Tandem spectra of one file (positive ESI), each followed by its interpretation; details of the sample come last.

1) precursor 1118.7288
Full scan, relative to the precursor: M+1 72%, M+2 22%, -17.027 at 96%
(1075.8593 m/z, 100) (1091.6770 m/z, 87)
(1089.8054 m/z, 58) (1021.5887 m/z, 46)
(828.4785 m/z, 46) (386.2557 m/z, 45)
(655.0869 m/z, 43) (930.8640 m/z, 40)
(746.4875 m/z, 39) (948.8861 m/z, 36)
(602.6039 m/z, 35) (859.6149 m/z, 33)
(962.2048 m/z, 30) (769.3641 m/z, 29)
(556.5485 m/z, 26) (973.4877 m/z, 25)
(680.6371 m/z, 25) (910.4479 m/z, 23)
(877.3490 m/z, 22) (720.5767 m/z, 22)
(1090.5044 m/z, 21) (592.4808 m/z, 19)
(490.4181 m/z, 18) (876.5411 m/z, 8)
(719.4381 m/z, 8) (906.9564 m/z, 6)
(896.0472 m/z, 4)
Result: Ion formula probably C60H96N9O11+. Another ion of the same compound would help confirm this. Some main peaks are unassigned, so the spectrum may be mixed. Eluted at 45.2 min. CE 35.

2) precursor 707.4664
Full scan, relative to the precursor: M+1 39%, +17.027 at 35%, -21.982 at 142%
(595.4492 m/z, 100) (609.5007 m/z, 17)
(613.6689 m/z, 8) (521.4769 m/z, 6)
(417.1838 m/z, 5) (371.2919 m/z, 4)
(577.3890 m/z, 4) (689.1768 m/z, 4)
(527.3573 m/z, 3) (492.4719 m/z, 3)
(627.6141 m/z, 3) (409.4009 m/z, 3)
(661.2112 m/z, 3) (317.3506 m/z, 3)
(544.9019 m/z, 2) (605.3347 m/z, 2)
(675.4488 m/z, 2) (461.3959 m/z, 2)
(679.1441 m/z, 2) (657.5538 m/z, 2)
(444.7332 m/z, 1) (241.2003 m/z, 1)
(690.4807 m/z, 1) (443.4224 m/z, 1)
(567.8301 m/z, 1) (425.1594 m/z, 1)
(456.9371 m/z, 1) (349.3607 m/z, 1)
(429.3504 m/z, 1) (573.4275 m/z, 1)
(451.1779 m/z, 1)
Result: A weak lead: PA 35:3, C38H69O8P, [M+Na]+. Another ion of the same compound would help confirm this. (p = 0.65). Eluted at 45.2 min. CE 35.

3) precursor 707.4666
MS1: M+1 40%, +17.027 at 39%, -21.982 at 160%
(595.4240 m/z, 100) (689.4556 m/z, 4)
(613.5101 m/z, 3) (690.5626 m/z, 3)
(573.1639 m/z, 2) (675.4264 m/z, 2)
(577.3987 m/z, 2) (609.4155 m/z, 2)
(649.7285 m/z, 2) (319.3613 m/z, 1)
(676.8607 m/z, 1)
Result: A weak lead: PA 35:3, C38H69O8P, [M+Na]+. Another ion of the same compound would help confirm this. (p = 0.66). Eluted at 45.3 min. CE 35.

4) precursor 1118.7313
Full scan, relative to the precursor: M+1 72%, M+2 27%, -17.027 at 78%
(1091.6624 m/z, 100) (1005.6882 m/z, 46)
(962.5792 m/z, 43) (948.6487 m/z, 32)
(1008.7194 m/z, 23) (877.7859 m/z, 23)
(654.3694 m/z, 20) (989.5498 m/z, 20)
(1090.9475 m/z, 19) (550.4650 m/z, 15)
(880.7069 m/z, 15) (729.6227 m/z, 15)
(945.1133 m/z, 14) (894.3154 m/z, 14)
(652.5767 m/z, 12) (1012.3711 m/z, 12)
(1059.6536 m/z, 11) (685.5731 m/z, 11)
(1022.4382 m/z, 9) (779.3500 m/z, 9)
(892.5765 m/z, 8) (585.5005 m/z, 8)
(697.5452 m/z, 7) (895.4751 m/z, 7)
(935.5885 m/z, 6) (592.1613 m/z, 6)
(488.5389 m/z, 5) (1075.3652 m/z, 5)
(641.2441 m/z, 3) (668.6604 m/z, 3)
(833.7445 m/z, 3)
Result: Ion formula probably C60H96N9O11+. Another ion of the same compound would help confirm this. Eluted at 45.3 min. CE 35.

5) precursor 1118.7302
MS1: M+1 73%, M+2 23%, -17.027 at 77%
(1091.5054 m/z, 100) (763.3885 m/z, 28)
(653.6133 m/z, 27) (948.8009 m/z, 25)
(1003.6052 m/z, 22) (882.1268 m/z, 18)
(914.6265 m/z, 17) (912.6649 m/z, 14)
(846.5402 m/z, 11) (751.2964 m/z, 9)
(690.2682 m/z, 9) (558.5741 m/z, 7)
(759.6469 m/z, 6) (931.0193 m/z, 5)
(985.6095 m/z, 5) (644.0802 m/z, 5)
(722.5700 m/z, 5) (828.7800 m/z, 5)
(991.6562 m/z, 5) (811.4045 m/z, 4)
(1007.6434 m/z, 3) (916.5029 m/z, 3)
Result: Ion formula probably C60H96N9O11+. Another ion of the same compound would help confirm this. Some main peaks are unassigned, so the spectrum may be mixed. Eluted at 45.3 min. CE 35.

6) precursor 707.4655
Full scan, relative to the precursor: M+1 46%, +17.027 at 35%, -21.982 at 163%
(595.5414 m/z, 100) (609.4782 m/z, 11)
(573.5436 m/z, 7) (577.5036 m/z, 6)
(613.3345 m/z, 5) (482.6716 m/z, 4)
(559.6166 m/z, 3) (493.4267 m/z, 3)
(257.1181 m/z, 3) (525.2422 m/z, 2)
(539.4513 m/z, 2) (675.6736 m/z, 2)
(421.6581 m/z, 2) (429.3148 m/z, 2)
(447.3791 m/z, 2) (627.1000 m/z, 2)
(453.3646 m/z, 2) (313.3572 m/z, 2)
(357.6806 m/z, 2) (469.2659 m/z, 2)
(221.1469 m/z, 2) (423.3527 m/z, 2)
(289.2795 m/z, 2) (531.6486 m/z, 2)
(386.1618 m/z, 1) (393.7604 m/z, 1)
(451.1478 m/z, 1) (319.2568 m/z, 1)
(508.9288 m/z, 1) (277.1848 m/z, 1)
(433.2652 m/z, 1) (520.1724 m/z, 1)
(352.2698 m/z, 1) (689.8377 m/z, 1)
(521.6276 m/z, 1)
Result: Ion formula probably C38H69NaO8P+. Another ion of the same compound would help confirm this. Some main peaks are unassigned, so the spectrum may be mixed. Eluted at 45.3 min. CE 35.

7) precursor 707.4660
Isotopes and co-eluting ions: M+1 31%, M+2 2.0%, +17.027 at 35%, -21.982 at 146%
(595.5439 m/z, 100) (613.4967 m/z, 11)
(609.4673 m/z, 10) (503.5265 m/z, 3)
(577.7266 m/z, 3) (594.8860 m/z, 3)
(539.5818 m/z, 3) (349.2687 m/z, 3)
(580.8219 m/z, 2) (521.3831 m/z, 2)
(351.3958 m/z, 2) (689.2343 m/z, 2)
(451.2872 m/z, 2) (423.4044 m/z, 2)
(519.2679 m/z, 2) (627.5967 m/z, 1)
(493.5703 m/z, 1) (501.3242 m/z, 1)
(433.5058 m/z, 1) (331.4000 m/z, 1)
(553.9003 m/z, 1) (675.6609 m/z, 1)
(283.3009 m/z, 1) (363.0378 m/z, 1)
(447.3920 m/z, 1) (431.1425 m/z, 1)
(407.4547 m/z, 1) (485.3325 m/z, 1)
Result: Ion formula probably C38H69NaO8P+. Another ion of the same compound would help confirm this. Some main peaks are unassigned, so the spectrum may be mixed. Eluted at 45.3 min. CE 35.

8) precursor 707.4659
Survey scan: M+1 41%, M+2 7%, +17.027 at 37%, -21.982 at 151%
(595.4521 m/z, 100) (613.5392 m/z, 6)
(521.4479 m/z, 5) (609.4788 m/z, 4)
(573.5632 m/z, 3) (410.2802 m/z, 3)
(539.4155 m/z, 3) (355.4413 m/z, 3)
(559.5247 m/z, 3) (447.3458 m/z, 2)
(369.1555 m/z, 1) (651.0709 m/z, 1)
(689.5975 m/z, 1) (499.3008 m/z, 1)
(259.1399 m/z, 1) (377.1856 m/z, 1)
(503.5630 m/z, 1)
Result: Ion formula probably C38H69NaO8P+. Another ion of the same compound would help confirm this. Eluted at 45.4 min. CE 35.

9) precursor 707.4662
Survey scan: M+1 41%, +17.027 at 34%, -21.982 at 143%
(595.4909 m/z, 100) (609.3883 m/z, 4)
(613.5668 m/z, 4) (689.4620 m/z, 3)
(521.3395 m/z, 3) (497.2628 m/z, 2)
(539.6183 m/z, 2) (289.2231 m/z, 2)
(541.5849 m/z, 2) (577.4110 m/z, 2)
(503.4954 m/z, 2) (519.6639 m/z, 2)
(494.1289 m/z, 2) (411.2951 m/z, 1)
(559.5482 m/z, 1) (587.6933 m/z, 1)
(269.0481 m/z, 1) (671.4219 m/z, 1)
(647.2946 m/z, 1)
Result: Ion formula probably C38H69NaO8P+. Another ion of the same compound would help confirm this. Eluted at 45.4 min. CE 35.

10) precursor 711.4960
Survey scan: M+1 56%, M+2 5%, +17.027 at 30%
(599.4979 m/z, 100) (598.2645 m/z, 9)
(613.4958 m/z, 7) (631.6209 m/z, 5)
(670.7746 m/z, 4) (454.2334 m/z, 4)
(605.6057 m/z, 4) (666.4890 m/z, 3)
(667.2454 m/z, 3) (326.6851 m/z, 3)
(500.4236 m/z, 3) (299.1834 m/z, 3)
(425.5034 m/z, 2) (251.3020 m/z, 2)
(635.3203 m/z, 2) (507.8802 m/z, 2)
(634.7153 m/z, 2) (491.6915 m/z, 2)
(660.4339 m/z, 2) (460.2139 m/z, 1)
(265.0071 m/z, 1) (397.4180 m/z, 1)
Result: Ion formula probably C40H72O8P+. (p = 0.53). Eluted at 45.4 min. CE 35.
Ranked candidates for C40H71O8P [M+H]+: CCCCCC=CCC=CCCCCCCCC(=O)OCC(COP(=O)(O)OC)OC(=O)CCCCCCCC=CCC=CCCCCC: 0.14; CCC=CCC=CCC=CCCCCCCCCCC(=O)OC(COC(=O)CCCCCCCC=CCCCCCC)COP(=O)(O)OC: 0.06; CCC=CCC=CCC=CCCCCCCCC(=O)OC(COC(=O)CCCCCCCC=CCCCCCCCC)COP(=O)(O)OC: 0.06; CCC=CCC=CCC=CCCCCCC(=O)OC(COC(=O)CCCCCCCCCC=CCCCCCCCC)COP(=O)(O)OC: 0.06; CCCCC=CCCCCCCCC(=O)OCC(COP(=O)(O)OC)OC(=O)CCCCCCCCC=CCC=CCC=CCCCCC: 0.05; something else: 0.63
Peak assignments: 613.4958 = C36H70O5P+ (C4H2O3 lost)

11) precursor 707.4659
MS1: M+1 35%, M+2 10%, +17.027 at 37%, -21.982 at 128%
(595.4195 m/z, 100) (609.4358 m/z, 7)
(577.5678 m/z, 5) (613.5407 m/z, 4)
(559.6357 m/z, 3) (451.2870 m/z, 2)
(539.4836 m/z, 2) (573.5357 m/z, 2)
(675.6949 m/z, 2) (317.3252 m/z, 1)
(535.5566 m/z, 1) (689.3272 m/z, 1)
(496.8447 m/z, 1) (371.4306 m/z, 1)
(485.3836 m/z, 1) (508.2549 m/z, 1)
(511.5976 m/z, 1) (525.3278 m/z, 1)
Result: Ion formula probably C38H69NaO8P+. Another ion of the same compound would help confirm this. Eluted at 45.4 min. CE 35.

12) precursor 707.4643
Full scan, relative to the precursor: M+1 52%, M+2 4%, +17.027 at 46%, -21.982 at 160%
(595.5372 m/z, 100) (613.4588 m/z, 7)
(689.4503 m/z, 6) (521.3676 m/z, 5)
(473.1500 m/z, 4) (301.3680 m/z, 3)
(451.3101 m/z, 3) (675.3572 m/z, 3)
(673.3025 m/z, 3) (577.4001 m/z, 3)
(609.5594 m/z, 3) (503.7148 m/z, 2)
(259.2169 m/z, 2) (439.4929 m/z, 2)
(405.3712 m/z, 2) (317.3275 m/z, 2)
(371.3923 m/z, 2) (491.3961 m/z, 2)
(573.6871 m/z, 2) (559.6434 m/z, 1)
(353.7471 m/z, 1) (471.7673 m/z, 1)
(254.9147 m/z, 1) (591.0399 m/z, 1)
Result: Ion formula probably C38H69NaO8P+. Another ion of the same compound would help confirm this. Some main peaks are unassigned, so the spectrum may be mixed. Eluted at 45.5 min. CE 35.

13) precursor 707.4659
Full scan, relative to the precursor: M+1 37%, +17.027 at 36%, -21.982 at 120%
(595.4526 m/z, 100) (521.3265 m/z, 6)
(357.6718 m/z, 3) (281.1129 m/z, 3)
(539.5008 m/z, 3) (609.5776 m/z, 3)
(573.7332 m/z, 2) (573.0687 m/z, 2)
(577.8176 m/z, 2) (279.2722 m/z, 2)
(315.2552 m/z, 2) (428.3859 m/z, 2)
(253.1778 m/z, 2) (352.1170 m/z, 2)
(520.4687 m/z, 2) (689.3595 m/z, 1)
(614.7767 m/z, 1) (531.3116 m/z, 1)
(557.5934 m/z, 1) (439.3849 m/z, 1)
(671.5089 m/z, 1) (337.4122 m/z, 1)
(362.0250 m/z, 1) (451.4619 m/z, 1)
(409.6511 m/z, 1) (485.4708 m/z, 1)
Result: Ion formula probably C38H69NaO8P+. Another ion of the same compound would help confirm this. Eluted at 45.5 min. CE 35.

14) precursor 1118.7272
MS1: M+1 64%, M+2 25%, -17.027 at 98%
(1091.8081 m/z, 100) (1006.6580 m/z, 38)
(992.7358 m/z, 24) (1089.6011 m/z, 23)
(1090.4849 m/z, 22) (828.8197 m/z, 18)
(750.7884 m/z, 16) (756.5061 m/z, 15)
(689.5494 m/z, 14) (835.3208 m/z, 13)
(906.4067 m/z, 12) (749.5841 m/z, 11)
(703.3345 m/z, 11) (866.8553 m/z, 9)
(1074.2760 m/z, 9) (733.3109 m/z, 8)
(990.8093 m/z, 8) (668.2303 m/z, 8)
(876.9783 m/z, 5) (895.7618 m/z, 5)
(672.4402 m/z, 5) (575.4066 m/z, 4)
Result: Ion formula probably C60H96N9O11+. Another ion of the same compound would help confirm this. Some main peaks are unassigned, so the spectrum may be mixed. Eluted at 45.5 min. CE 35.

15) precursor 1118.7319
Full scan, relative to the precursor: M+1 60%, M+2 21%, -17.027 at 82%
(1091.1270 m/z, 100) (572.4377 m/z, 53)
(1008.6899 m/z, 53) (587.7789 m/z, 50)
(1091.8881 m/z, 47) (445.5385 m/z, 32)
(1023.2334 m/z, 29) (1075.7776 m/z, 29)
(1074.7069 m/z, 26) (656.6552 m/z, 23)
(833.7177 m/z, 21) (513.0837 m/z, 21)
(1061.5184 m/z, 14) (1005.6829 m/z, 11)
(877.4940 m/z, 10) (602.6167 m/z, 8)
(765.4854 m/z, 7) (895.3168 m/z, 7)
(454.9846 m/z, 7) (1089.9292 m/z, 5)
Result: Ion formula probably C60H96N9O11+. Another ion of the same compound would help confirm this. Some main peaks are unassigned, so the spectrum may be mixed. Eluted at 45.6 min. CE 35.

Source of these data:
Study organism: Brassica oleracea var. capitata
MS platform: LTQ-FT (Thermo Fisher Scientific)
Run details: cultivar: K7-705; organism: Brassica oleracea var. capitata; tissue: leaf
Title: Comparison of leaf metabolites among cabbage varieties
Accession: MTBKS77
